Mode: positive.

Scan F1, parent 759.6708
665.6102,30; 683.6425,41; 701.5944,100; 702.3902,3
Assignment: Formula candidates: C44H92N2O5P+, score 0.10. RT = 32.0 min

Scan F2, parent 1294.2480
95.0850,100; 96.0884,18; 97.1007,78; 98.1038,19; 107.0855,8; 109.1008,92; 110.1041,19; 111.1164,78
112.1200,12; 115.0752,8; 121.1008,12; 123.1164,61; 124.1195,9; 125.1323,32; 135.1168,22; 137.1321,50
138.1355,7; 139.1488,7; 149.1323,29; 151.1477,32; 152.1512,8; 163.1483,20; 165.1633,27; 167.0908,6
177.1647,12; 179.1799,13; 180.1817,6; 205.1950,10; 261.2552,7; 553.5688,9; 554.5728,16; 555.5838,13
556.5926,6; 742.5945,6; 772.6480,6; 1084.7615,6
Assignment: By mass alone: 165.1633 C12H21+, 163.1483 C12H19+, 151.1477 C11H19+, 149.1323 C11H17+, 137.1321 C10H17+, 135.1168 C10H15+, 125.1323 C9H17+, 123.1164 C9H15+, 121.1008 C9H13+, 115.0752 C6H11O2+, 111.1164 C8H15+, 109.1008 C8H13+, 107.0855 C8H11+, 97.1007 C7H13+, 95.0850 C7H11+. RT = 32.0 min

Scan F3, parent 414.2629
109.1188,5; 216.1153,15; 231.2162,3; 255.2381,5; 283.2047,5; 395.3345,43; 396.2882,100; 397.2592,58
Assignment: Composition C25H36NO4+; not identified further. A better scan would help confirm this. RT = 32.0 min

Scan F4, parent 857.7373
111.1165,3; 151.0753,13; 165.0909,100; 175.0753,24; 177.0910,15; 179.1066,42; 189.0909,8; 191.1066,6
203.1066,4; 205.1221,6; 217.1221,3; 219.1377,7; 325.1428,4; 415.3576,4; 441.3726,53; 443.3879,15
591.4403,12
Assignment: By mass alone: 165.0909 C10H13O2+, 151.0753 C9H11O2+. RT = 32.1 min

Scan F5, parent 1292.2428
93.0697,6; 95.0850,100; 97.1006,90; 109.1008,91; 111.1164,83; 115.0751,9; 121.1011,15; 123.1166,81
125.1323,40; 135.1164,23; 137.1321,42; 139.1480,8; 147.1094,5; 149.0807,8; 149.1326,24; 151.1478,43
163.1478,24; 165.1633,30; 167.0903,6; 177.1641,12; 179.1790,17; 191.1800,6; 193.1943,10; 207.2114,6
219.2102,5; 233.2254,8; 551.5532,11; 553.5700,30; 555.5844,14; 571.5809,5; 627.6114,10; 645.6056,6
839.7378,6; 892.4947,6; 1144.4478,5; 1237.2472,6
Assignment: By mass alone: 165.1633 C12H21+, 163.1478 C12H19+, 151.1478 C11H19+, 149.1326 C11H17+, 149.0807 C6H13O4+, 139.1480 C10H19+, 137.1321 C10H17+, 135.1164 C10H15+, 125.1323 C9H17+, 123.1166 C9H15+, 121.1011 C9H13+, 115.0751 C6H11O2+, 111.1164 C8H15+, 109.1008 C8H13+, 97.1006 C7H13+, 95.0850 C7H11+, 93.0697 C7H9+. RT = 32.1 min

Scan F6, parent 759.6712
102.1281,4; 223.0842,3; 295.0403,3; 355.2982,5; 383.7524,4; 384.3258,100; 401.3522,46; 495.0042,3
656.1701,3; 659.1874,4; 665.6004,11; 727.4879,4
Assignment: Formula candidates: C44H92N2O5P+, score 0.24. RT = 32.1 min

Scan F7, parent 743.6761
93.0697,6 "C7H9+"; 95.0848,14 "C7H11+"; 95.8796,6; 109.1011,17 "C8H13+"; 111.1163,6 "C8H15+"; 122.0154,5; 123.1158,15 "C9H15+"; 125.1329,8 "C9H17+"
135.1164,8 "C10H15+"; 137.1328,8 "C10H17+"; 221.0482,21; 236.7634,6; 237.0433,12; 253.0617,6; 314.1096,14; 367.2830,5
383.1839,17; 384.3251,62 "C26H42NO+"; 386.3413,76 "C26H44NO+"; 401.3525,34 "C26H45N2O+"; 403.3681,25 "C26H47N2O+"; 469.5509,6; 495.7732,6; 503.6806,6
532.4059,6; 577.2415,14; 605.2347,100; 606.2415,12; 620.2281,7; 621.1349,5; 667.6121,18; 674.3054,66
720.0063,8; 726.3573,8
Assignment: Best ion formula, uncertain: C49H88N2NaO+. A better scan would help confirm this. RT = 32.1 min

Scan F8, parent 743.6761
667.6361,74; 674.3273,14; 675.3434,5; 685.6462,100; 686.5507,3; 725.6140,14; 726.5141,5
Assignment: Best ion formula, uncertain: C49H88N2NaO+. A better scan would help confirm this. RT = 32.1 min

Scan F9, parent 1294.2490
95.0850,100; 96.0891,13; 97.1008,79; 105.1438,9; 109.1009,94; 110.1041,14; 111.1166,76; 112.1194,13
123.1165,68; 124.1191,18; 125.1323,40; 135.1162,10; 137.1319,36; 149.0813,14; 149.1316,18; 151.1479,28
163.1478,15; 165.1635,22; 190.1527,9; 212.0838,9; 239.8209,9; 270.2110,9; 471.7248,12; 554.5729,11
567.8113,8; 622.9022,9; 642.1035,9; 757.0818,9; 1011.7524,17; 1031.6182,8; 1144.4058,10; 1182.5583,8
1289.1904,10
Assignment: By mass alone: 165.1635 C12H21+, 163.1478 C12H19+, 151.1479 C11H19+, 149.1316 C11H17+, 137.1319 C10H17+, 135.1162 C10H15+, 125.1323 C9H17+, 123.1165 C9H15+, 111.1166 C8H15+, 109.1009 C8H13+, 97.1008 C7H13+, 95.0850 C7H11+. RT = 32.1 min

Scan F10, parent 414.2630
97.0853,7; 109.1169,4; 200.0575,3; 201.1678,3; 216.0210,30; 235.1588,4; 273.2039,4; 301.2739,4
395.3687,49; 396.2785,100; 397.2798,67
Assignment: Best ion formula, uncertain: C25H36NO4+. A better scan would help confirm this. Much of the strong signal is not assigned to this ion. RT = 32.2 min

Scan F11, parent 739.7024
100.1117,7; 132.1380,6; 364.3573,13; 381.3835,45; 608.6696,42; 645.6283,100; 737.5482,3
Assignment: Formula candidates: C49H91N2O2+, score 0.51. If C49H91N2O2+: peaks explained: 645.6283 C42H81N2O2+, 608.6696 C41H86NO+, 381.3835 C24H49N2O+, 364.3573 C24H46NO+, 132.1380 C7H18NO+, 100.1117 C6H14N+. RT = 32.2 min

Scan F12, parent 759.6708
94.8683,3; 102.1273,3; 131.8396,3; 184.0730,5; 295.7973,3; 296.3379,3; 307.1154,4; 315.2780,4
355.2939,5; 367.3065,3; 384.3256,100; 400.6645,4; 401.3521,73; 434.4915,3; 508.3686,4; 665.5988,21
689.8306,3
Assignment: Formula candidates: C44H92N2O5P+, score 0.16. RT = 32.2 min

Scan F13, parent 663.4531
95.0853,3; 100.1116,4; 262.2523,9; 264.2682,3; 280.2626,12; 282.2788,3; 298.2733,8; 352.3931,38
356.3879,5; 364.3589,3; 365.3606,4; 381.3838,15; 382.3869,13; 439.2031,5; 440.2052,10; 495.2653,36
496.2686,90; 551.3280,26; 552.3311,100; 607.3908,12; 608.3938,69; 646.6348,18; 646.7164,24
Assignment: Composition C42H64O4P+; not identified further. RT = 32.2 min

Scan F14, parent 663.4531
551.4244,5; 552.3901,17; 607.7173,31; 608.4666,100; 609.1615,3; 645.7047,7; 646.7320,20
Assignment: Composition C42H64O4P+; not identified further. A better scan would help confirm this. Much of the strong signal is not assigned to this ion. RT = 32.3 min

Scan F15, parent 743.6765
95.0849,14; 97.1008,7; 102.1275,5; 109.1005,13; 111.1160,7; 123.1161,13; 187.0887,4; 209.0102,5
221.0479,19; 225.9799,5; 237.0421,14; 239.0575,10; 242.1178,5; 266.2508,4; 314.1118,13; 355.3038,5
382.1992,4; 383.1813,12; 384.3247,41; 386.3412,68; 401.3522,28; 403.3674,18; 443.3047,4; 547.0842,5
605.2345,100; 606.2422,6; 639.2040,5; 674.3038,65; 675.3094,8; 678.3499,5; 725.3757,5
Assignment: Best ion formula, uncertain: C49H88N2NaO+. A better scan would help confirm this. RT = 32.3 min

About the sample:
Source given for the study: soil microbial community
Instrument: LTQ Orbitrap Velos Pro
Sample metadata: time: 10 min after wet-up; method: LC-MS/MS positive mode, reversed-phase lipidomics; material: arid grassland soil; treatment: rewetting with water to 19% gravimetric water
Project: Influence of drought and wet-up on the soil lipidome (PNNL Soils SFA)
